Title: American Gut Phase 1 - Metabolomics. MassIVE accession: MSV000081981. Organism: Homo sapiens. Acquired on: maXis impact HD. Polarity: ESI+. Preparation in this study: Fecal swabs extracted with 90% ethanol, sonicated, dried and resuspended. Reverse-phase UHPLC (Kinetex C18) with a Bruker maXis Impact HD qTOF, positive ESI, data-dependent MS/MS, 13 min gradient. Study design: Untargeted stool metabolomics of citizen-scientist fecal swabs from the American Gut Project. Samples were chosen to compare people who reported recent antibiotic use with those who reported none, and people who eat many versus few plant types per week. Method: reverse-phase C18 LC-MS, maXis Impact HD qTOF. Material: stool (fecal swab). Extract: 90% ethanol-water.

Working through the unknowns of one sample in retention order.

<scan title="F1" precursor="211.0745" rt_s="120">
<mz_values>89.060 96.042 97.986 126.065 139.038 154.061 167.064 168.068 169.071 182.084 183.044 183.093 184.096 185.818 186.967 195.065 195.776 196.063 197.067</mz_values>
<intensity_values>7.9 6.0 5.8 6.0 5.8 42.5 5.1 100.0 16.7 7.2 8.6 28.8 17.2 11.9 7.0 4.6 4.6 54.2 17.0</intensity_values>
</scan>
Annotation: Tentative composition C14H11O2+. Possibly formed in the source.

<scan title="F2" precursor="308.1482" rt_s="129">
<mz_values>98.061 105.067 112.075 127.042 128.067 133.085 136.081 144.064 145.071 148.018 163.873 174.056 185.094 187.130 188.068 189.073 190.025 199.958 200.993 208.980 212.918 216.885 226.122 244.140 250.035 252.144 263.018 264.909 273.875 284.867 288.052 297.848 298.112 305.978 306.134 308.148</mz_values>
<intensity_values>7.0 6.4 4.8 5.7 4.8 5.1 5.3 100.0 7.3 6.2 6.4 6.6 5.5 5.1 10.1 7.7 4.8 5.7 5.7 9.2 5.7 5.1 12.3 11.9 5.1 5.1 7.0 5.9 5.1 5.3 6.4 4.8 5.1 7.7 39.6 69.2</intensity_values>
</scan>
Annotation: Small ions: 144.064 C6H10NO3+, 133.085 C6H13O3+. No formula scored well. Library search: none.

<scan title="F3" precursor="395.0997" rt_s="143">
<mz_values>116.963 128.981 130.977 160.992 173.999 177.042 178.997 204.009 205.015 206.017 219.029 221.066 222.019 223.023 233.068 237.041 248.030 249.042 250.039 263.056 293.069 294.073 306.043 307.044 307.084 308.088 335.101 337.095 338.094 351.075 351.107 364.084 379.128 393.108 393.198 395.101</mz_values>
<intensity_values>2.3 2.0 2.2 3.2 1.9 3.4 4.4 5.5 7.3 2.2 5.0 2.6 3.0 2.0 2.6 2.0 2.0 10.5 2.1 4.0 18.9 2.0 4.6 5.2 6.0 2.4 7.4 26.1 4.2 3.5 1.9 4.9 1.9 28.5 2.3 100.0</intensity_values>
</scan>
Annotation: Neutral losses: C5H8O4 to 263.056, C6H10O4 to 249.042. No formula scored well. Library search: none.
